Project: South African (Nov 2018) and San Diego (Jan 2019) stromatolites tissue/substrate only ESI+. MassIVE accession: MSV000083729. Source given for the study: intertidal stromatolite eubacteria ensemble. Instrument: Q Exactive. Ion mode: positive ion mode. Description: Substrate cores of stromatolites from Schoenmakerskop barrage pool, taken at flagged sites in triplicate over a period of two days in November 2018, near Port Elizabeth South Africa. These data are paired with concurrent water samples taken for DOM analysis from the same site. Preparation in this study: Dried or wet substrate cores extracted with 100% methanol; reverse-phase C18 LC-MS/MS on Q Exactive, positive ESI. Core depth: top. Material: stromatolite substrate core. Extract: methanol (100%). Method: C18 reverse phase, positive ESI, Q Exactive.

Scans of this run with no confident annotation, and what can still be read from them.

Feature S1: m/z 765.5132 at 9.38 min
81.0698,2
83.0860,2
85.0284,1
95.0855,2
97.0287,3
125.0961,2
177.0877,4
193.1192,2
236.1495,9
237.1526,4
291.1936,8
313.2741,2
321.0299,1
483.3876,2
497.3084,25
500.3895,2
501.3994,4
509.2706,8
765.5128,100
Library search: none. Formula: undetermined. By mass alone: 125.0961 C8H13O+, 97.0287 C5H5O2+, 95.0855 C7H11+, 85.0284 C4H5O2+, 83.0860 C6H11+, 81.0698 C6H9+.

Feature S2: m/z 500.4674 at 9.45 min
81.0700,13 [C6H9+]
83.0858,8 [C6H11+]
95.0856,14 [C7H11+]
97.1012,6 [C7H13+]
109.1012,8 [C8H13+]
216.1962,19 [C12H26NO2+]
254.2844,6 [C17H36N+]
266.2842,36 [C18H36N+]
284.2946,36 [C18H38NO+]
464.4463,9 [C30H58NO2+ (loss of 2 H2O)]
482.4564,100 [C30H60NO3+ (loss of H2O)]
500.4680,4 [precursor]
A weak lead: Cer 30:0;O3, C30H61NO4, [M+H]+. Estimated probability 0.52.

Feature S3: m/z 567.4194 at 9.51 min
79.0544,4
81.0701,7 [C6H9+]
91.0545,5 [C7H7+]
93.0700,8 [C7H9+]
95.0856,11 [C7H11+]
105.0700,13 [C8H9+]
107.0856,14 [C8H11+]
109.1012,8 [C8H13+]
119.0855,30 [C9H11+]
121.1011,11 [C9H13+]
131.0859,8 [C10H11+]
133.0648,100 [C9H9O+]
133.1012,16 [C10H13+]
135.1167,7 [C10H15+]
137.0963,5 [C9H13O+]
139.1117,10 [C9H15O+]
143.0858,9 [C11H11+]
145.1010,19 [C11H13+]
147.1168,9 [C11H15+]
157.1012,14 [C12H13+]
159.1170,11 [C12H15+]
161.1326,4
169.1013,6 [C13H13+]
171.1169,9 [C13H15+]
173.1329,9 [C13H17+]
175.1483,11 [C13H19+]
183.1165,8 [C14H15+]
185.1329,12 [C14H17+]
187.1483,6 [C14H19+]
191.1422,4 [C13H19O+]
195.1172,4 [C15H15+]
197.1322,12 [C15H17+]
199.1480,5 [C15H19+]
203.1431,46 [C14H19O+]
209.1331,8 [C16H17+]
211.1481,5 [C16H19+]
Tentatively 4'-hydroxyechinenone, CC(C=CC=C(C)C=CC1=C(C)C(=O)CCC1(C)C)=CC=CC=C(C)C=CC=C(C)C=CC1=C(C)C(O)CCC1(C)C or a related isomer (C40H54O2, [M+H]+). Class: Prenol lipids. Estimated probability 0.51.
Candidates for C40H54O2 [M+H]+, with the chance of each: 3'-Hydroxyechinenone, CC(C=CC=C(C)C=CC1=C(C)CC(O)CC1(C)C)=CC=CC=C(C)C=CC=C(C)C=CC1=C(C)C(=O)CCC1(C)C 0.17; 4'-hydroxyechinenone, CC(C=CC=C(C)C=CC1=C(C)C(=O)CCC1(C)C)=CC=CC=C(C)C=CC=C(C)C=CC1=C(C)C(O)CCC1(C)C 0.10; CC(C=CC=C(C)C=CC1=C(C)C(=O)CCC1(C)C)=CC=CC=C(C)C=CC=C(C)C=CC1=C(C)CCC(O)C1(C)C 0.04; not listed 0.69

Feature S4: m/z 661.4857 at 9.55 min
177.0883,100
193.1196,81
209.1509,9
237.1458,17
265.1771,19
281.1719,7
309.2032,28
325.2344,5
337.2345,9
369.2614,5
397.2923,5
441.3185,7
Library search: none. Formula: undetermined.

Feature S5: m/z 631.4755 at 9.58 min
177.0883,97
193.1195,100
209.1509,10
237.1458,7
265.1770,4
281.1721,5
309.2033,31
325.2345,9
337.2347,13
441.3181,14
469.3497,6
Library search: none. Formula: undetermined.

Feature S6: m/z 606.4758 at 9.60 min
81.0701,8 [C6H9+]
83.0858,8 [C6H11+]
95.0852,14 [C7H11+]
97.1013,9 [C7H13+]
109.1012,10 [C8H13+]
123.1168,4 [C9H15+]
124.0063,37 [C2H6NO3S+]
252.2687,9 [C17H34N+]
320.2244,4
334.2410,100 [C17H36NO3S+]
352.2517,76 [C17H38NO4S+]
570.4556,13 [C33H64NO4S+ (loss of 2 H2O)]
588.4646,25 [C33H66NO5S+ (loss of H2O)]
606.4724,5 [precursor]
Likely formula C33H67NO6S ([M+H]+, ion C33H68NO6S+). Class: Fatty Acyls. Estimated probability 0.85.
Candidates for C33H67NO6S [M+H]+, with the chance of each: CC(C)CCCCCCCCCCCC(O)C(=O)NC(CS(=O)(=O)O)C(O)CCCCCCCCCCCC(C)C (in silico) 0.07; CCCCCCCCCCCCCCC(O)C(=O)NC(CS(=O)(=O)O)C(O)CCCCCCCCCCCCCC 0.04; not listed 0.89

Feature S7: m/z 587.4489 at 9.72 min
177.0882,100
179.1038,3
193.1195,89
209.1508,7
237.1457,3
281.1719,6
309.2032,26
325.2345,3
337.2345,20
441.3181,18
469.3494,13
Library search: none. Formula: undetermined.

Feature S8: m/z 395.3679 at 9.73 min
81.0701,33 [C6H9+]
83.0856,10 [C6H11+]
85.1013,7 [C6H13+]
91.0543,10 [C7H7+]
95.0856,20 [C7H11+]
97.1012,15 [C7H13+]
105.0698,12 [C8H9+]
107.0857,13 [C8H11+]
109.1011,15 [C8H13+]
117.0696,8 [C9H9+]
119.0858,9 [C9H11+]
121.0647,14
121.1014,13 [C9H13+]
123.1165,10 [C9H15+]
131.0854,12 [C10H11+]
133.1013,31 [C10H13+]
133.1102,6
135.1169,11 [C10H15+]
137.1323,6 [C10H17+]
145.1012,37 [C11H13+]
147.1169,19 [C11H15+]
157.1013,7 [C12H13+]
159.1166,55 [C12H15+]
161.1321,16 [C12H17+]
173.1324,14 [C13H17+]
175.1479,7 [C13H19+]
177.1641,6 [C13H21+]
185.1328,8 [C14H17+]
187.1482,10 [C14H19+]
199.1484,14 [C15H19+]
201.1632,8 [C15H21+]
213.1640,16 [C16H21+]
227.1790,8 [C17H23+]
241.1949,10 [C18H25+]
255.2098,8 [C19H27+]
395.3679,100 [precursor]
Ion formula probably C29H47+. Class: Steroids and steroid derivatives. Estimated probability 0.88.
Candidates, with the chance of each: Ikshusterol, CCC(CCC(C)C1CCC2C3C(O)C=C4CC(O)CCC4(C)C3CCC12C)C(C)C as [M+H-2H2O]+ 0.19; Stigmast-4-ene-3,6-diol, CCC(CCC(C)C1CCC2C3CC(O)C4=CC(O)CCC4(C)C3CCC12C)C(C)C as [M+H-2H2O]+ 0.04; CCC(CCC(C)C1CCC2C3C=CC4=CC=CCC4(C)C3CCC12C)C(C)C as [M+H]+ 0.04; not listed 0.73

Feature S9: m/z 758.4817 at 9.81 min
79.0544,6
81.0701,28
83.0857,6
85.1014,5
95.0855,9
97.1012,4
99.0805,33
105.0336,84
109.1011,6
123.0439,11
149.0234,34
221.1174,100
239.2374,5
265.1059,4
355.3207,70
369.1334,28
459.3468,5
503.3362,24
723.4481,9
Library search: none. Tentative formulas, best first: C36H73NO13P+ (100% of fragment height); C43H68NO10+ (100% of fragment height). By mass alone: 109.1011 C8H13+, 99.0805 C6H11O+, 95.0855 C7H11+, 83.0857 C6H11+, 81.0701 C6H9+, 79.0544 C6H7+.

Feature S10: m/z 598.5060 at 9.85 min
79.0544,5 [C6H7+]
81.0702,29 [C6H9+]
83.0856,12 [C6H11+]
91.0540,5 [C7H7+]
93.0698,13 [C7H9+]
95.0854,36 [C7H11+]
97.1012,12 [C7H13+]
107.0855,11 [C8H11+]
109.1011,18 [C8H13+]
119.0856,6 [C9H11+]
121.1008,14 [C9H13+]
123.1169,13 [C9H15+]
133.1012,6 [C10H13+]
135.1170,17 [C10H15+]
137.1323,5 [C10H17+]
147.1172,7 [C11H15+]
149.1321,7 [C11H17+]
151.1479,4
161.1323,6 [C12H17+]
217.1969,4
235.2054,4
237.2212,6 [C16H29O+]
309.2426,20 [C19H33O3+]
311.2578,55 [C19H35O3+]
374.7631,3
421.0378,3
471.4206,6 [C32H55O2+]
511.7116,3
545.4559,100 [C35H61O4+ (loss of 2 H2O + NH3)]
560.3397,3
563.4624,7
Ion formula probably C35H68NO6+.

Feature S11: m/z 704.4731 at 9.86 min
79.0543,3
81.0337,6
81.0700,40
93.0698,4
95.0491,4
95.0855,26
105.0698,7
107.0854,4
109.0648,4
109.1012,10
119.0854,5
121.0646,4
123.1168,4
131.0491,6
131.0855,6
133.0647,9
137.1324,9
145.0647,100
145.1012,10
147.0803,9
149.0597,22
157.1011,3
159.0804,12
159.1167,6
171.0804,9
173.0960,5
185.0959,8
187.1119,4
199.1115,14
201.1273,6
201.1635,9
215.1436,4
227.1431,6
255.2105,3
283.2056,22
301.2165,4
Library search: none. Tentative formulas, best first: C40H66NO9+ (100% of fragment height). The first would be C40H65NO9 as [M+H]+. Under C40H66NO9+: assigned ions: 301.2165 C20H29O2+, 283.2056 C20H27O+, 227.1431 C16H19O+, 201.1635 C15H21+, 201.1273 C14H17O+, 199.1115 C14H15O+, 185.0959 C13H13O+, 173.0960 C12H13O+, 171.0804 C12H11O+, 159.1167 C12H15+, 159.0804 C11H11O+, 149.0597 C9H9O2+, 147.0803 C10H11O+, 145.1012 C11H13+, 145.0647 C10H9O+, 137.1324 C10H17+, 133.0647 C9H9O+, 131.0855 C10H11+, 131.0491 C9H7O+, 123.1168 C9H15+, 119.0854 C9H11+, 109.1012 C8H13+, 109.0648 C7H9O+, 107.0854 C8H11+, 105.0698 C8H9+, 95.0855 C7H11+, 93.0698 C7H9+, 81.0700 C6H9+, 81.0337 C5H5O+.

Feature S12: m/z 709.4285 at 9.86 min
81.0336,8 [C5H5O+]
81.0701,23 [C6H9+]
83.0105,4
93.0699,4 [C7H9+]
95.0856,10 [C7H11+]
105.0701,5 [C8H9+]
107.0855,4
109.1013,5 [C8H13+]
119.0854,4 [C9H11+]
123.1163,3
131.0859,4
133.0646,3
133.1012,3
137.1325,4 [C10H17+]
145.0648,15 [C10H9O+]
145.1010,7 [C11H13+]
147.0805,4 [C10H11O+]
159.0806,5 [C11H11O+]
159.1167,4 [C12H15+]
171.0802,3
173.0962,3
187.1116,3
199.1115,5 [C14H15O+]
201.1270,4
201.1637,6 [C15H21+]
283.2048,8
305.1877,8 [C20H26NaO+]
365.2089,71 [C22H30NaO3+]
425.2298,100 [C24H34NaO5+]
485.2510,81
Ion formula probably C40H62NaO9+. This ion alone may not settle the call. Estimated probability 0.63.

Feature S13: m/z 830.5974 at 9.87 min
100.1121,12 [C6H14N+]
102.9895,5
228.0883,5
520.3613,12 [C30H50NO6+]
830.5909,100 [precursor]
Ion formula probably C52H80NO7+.

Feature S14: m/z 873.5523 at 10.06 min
435.2149,3
461.1940,5
462.2043,4
507.2406,4
535.2336,100 [C32H31N4O4+]
567.2610,4
594.2471,17 [C34H34N4O6+•]
595.2551,75 [C34H35N4O6+]
873.5532,26 [precursor]
Likely formula C54H72N4O6 ([M+H]+, ion C54H73N4O6+). Class: Tetrapyrroles and derivatives. Estimated probability 0.83.
Candidates for C54H72N4O6 [M+H]+, with the chance of each: CCC1=C(C)c2cc3[nH]c(cc4nc(c5c6[nH]c(cc1n2)c(C)c6C(=O)C5C(=O)OC)C(CCC(=O)OCC=C(C)CCCC(C)CCCC(C)CCCC(C)C)C4C)c(C)c3C=O 0.30; C=CC1=C(C)C2=NC1=CC1=NC(=CC3=C(C)C4=C(O)C(O)(C(=O)OC)C(=C5NC(=C2)CC5CCC(=O)OCC=C(C)CCCC(C)CCCC(C)CCCC(C)C)C4=N3)C(CC)=C1C 0.05; not listed 0.65

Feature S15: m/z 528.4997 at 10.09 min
81.0701,10 [C6H9+]
83.0856,6 [C6H11+]
95.0855,11 [C7H11+]
97.1012,6 [C7H13+]
109.1011,8 [C8H13+]
240.2685,8 [C16H34N+]
252.2684,44 [C17H34N+]
258.2426,11 [C15H32NO2+]
270.2790,40 [C17H36NO+]
492.4785,9 [C32H62NO2+ (loss of 2 H2O)]
510.4875,100 [C32H64NO3+ (loss of H2O)]
528.4995,4 [precursor]
A weak lead: Cer 32:0;O3, C32H65NO4, [M+H]+. Estimated probability 0.60.

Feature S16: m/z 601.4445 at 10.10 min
81.0698,2 [C6H9+]
98.0548,1
105.0696,1 [C8H9+]
109.1010,1 [C8H13+]
143.8515,1
177.0883,11 [C9H14NaO2+]
193.1195,8 [C10H18NaO2+]
215.0938,1
291.1930,11 [C16H28NaO3+]
295.1883,2 [C15H28NaO4+]
301.9065,1
311.2585,1 [C19H35O3+]
337.2347,2 [C18H34NaO4+]
347.2182,2 [C19H32NaO4+]
455.3351,2
463.8073,1
601.4434,100 [precursor]
Ion formula probably C35H62NaO6+. This ion alone may not settle the call. Estimated probability 0.86.
